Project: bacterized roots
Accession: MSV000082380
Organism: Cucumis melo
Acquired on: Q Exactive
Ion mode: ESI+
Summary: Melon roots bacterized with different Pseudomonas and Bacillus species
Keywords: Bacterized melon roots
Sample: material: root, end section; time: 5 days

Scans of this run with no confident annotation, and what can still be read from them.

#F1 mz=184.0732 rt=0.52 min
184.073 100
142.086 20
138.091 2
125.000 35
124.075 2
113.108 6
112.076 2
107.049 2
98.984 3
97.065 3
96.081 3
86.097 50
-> Ion formula C5H15NO4P+; adduct and structure open. This scan alone may not settle the call. Estimated probability 0.98.
Peak formulas, by exact mass: m/z 86.097 C5H12N+; m/z 98.984 H4O4P+; m/z 125.000 C2H6O4P+; m/z 184.073 precursor

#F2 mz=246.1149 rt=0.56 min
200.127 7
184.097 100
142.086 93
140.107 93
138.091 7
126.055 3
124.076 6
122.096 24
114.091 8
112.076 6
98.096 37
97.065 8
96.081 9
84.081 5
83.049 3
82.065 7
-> Low-mass fragments fit 142.086 C7H12NO2+, 140.107 C8H14NO+, 124.076 C7H10NO+, 122.096 C8H12N+, 112.076 C6H10NO+, 98.096 C6H12N+, 97.065 C6H9O+, 96.081 C6H10N+, 82.065 C5H8N+. Tentative formulas, best first: C11H20NO3S+, score 0.40. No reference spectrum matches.

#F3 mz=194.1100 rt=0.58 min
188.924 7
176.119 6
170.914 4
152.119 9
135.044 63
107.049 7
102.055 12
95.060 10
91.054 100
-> Formula: undetermined. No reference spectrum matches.

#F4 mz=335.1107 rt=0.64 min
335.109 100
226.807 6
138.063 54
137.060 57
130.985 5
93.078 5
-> Ion formula probably C12H24KO8+. Another ion of the same compound would help confirm this. Estimated probability 0.74.
Peak formulas, by exact mass: m/z 137.060 C8H9O2+; m/z 335.109 precursor

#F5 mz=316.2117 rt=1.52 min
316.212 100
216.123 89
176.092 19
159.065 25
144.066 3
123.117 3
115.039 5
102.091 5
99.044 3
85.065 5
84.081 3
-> [M+H]+ of C16H29NO5; best candidate, uncertain: COC(=O)CCC(=O)OCCN1C(C)(C)CC(O)CC1(C)C. Estimated probability 0.66.
Possible structures for C16H29NO5 [M+H]+ (probability): COC(=O)CCC(=O)OCCN1C(C)(C)CC(O)CC1(C)C (0.66); C=C(CC(=O)OC)OOCCN1C(C)(C)CC(O)CC1(C)C (0.06); COC(=O)CCC(=O)OCCN1C(C)(C)CCC(O)C1(C)C (0.03); something else (0.25)
Peak formulas, by exact mass: m/z 85.065 C5H9O+; m/z 102.091 C5H12NO+; m/z 115.039 C5H7O3+; m/z 159.065 C7H11O4+; m/z 176.092 C7H14NO4+; m/z 216.123 C10H18NO4+; m/z 316.212 precursor

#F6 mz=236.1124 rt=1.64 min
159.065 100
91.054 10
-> Likely triacetin, CC(=O)OCC(COC(C)=O)OC(C)=O (C9H14O6, [M+NH4]+). Estimated probability 0.88.
Possible structures for C9H14O6 [M+NH4]+ (probability): triacetin, CC(=O)OCC(COC(C)=O)OC(C)=O (0.88); 1,1-diacetyloxypropan-2-yl acetate, CC(=O)OC(C)C(OC(C)=O)OC(C)=O (0.04); something else (0.08)
Peak formulas, by exact mass: m/z 91.054 C7H7+; m/z 159.065 C7H11O4+

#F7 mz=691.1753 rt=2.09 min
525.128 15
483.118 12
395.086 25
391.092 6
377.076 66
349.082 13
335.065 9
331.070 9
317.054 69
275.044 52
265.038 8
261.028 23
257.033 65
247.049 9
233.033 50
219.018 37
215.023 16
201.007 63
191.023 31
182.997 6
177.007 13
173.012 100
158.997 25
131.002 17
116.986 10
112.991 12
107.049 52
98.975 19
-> Low-mass fragments fit 107.049 C7H7O+. Tentative formulas, best first: C25H41O18P2+, score 0.15. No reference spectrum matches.

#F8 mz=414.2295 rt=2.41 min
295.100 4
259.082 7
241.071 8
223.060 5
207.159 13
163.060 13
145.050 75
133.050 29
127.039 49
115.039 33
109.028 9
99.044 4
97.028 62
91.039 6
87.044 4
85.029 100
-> Low-mass fragments fit 127.039 C6H7O3+, 115.039 C5H7O3+, 109.028 C6H5O2+, 97.028 C5H5O2+, 91.039 C3H7O3+, 85.029 C4H5O2+. Tentative formulas, best first: C24H32NO5+, score 0.15. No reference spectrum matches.

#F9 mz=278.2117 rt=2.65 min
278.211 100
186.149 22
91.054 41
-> C17H28NO2+; most likely C17H28NO2 as [M]+. No structure assigned. Estimated probability 0.91.
Possible structures (probability): C[N+](C)(CCCCCCCC(=O)O)Cc1ccccc1 as [M]+ (in silico) (0.18); 10-(benzylamino)decanoic acid, O=C(O)CCCCCCCCCNCc1ccccc1 as [M+H]+ (0.04); something else (0.78)
Peak formulas, by exact mass: m/z 91.054 C7H7+; m/z 186.149 C10H20NO2+; m/z 278.211 precursor

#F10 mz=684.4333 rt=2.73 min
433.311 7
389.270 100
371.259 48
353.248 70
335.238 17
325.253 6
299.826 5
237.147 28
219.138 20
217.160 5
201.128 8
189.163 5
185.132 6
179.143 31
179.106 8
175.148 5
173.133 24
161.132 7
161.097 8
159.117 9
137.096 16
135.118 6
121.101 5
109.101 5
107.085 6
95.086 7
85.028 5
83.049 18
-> C36H62NO11+; most likely C36H58O11 as [M+NH4]+. No structure assigned. Estimated probability 0.87.
Peak formulas, by exact mass: m/z 83.049 C5H7O+; m/z 85.028 C4H5O2+; m/z 95.086 C7H11+; m/z 107.085 C8H11+; m/z 109.101 C8H13+; m/z 121.101 C9H13+; m/z 135.118 C10H15+; m/z 137.096 C9H13O+; m/z 159.117 C12H15+; m/z 161.097 C11H13O+; m/z 161.132 C12H17+; m/z 173.133 C13H17+; m/z 175.148 C13H19+; m/z 179.106 C11H15O2+; m/z 179.143 C12H19O+; m/z 185.132 C14H17+; m/z 189.163 C14H21+; m/z 201.128 C14H17O+; m/z 217.160 C15H21O+; m/z 219.138 C14H19O2+; m/z 325.253 C23H33O+; m/z 335.238 C24H31O+; m/z 353.248 C24H33O2+; m/z 371.259 C24H35O3+; m/z 389.270 C24H37O4+

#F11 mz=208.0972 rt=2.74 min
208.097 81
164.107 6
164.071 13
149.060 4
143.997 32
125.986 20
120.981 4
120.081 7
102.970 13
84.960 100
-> Reads as calcium adduct ion (CaC5H18N3O3+). Estimated probability 0.67.

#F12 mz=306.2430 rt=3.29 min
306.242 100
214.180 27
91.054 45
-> C19H32NO2+; most likely C19H32NO2 as [M]+. No structure assigned. Estimated probability 0.87.
Possible structures (probability): C[N+](C)(CCCCCCCCCC(=O)O)Cc1ccccc1 as [M]+ (in silico) (0.16); O=C(O)CCCCCCCCCCCNCc1ccccc1 as [M+H]+ (in silico) (0.03); something else (0.81)
Peak formulas, by exact mass: m/z 91.054 C7H7+; m/z 214.180 C12H24NO2+; m/z 306.242 precursor

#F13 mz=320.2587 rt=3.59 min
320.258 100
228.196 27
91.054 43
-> C20H34NO2+; most likely C20H34NO2 as [M]+. No structure assigned. Estimated probability 0.94.
Possible structures for C20H34NO2 [M]+ (probability): C[N+](C)(CCCCCCCCCCC(=O)O)Cc1ccccc1 (in silico) (0.17); something else (0.83)
Peak formulas, by exact mass: m/z 91.054 C7H7+; m/z 228.196 C13H26NO2+; m/z 320.258 precursor

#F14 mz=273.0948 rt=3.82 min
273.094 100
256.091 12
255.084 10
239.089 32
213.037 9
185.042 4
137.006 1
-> Losses from the precursor: H2O to 255.084. Tentative formulas, best first: C16H17O2S+, score 0.51; C10H18NaO7+, score 0.41. Assuming C16H17O2S+: fragment formulas: 255.084 C16H15OS+, 213.037 C13H9OS+, 185.042 C12H9S+. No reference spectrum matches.

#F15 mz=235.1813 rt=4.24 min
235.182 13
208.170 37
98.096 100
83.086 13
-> Losses from the precursor: HCN to 208.170. Tentative formulas, best first: C14H23N2O+, score 0.67. Top candidate: [M+H]+ of C14H22N2O. Assuming C14H23N2O+: fragments: 208.170 C13H22NO+, 98.096 C6H12N+, 83.086 C6H11+. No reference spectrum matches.

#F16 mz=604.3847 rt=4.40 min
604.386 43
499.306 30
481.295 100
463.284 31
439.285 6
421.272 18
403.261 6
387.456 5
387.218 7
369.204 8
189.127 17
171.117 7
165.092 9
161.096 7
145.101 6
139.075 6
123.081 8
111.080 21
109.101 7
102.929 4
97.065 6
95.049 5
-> Ion formula C34H54NO8+; adduct and structure open. Some main peaks are unassigned, so the spectrum may be mixed.

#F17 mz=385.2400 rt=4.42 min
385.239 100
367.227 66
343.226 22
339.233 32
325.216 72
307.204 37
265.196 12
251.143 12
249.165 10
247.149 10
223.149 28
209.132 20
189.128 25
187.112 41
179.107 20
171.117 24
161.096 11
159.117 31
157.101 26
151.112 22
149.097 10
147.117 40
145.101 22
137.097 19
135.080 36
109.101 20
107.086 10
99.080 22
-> Ion formula probably C24H33O4+. Estimated probability 0.79.
Peak formulas, by exact mass: m/z 99.080 C6H11O+; m/z 107.086 C8H11+; m/z 109.101 C8H13+; m/z 135.080 C9H11O+; m/z 137.097 C9H13O+; m/z 145.101 C11H13+; m/z 147.117 C11H15+; m/z 149.097 C10H13O+; m/z 151.112 C10H15O+; m/z 157.101 C12H13+; m/z 159.117 C12H15+; m/z 161.096 C11H13O+; m/z 171.117 C13H15+; m/z 179.107 C11H15O2+; m/z 187.112 C13H15O+; m/z 189.128 C13H17O+; m/z 209.132 C16H17+; m/z 223.149 C17H19+; m/z 249.165 C19H21+; m/z 251.143 C18H19O+; m/z 265.196 C20H25+; m/z 307.204 C22H27O+; m/z 325.216 C22H29O2+; m/z 339.233 C23H31O2+; m/z 343.226 C22H31O3+; m/z 367.227 C24H31O3+; m/z 385.239 precursor

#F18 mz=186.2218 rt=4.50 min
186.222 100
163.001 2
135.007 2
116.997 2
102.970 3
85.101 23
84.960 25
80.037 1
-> Ion formula C12H28N+; adduct and structure open.

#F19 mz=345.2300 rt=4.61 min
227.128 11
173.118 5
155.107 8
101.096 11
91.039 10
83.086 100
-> Low-mass fragments fit 155.107 C9H15O2+, 101.096 C6H13O+, 91.039 C3H7O3+, 83.086 C6H11+. Formula: undetermined. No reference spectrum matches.
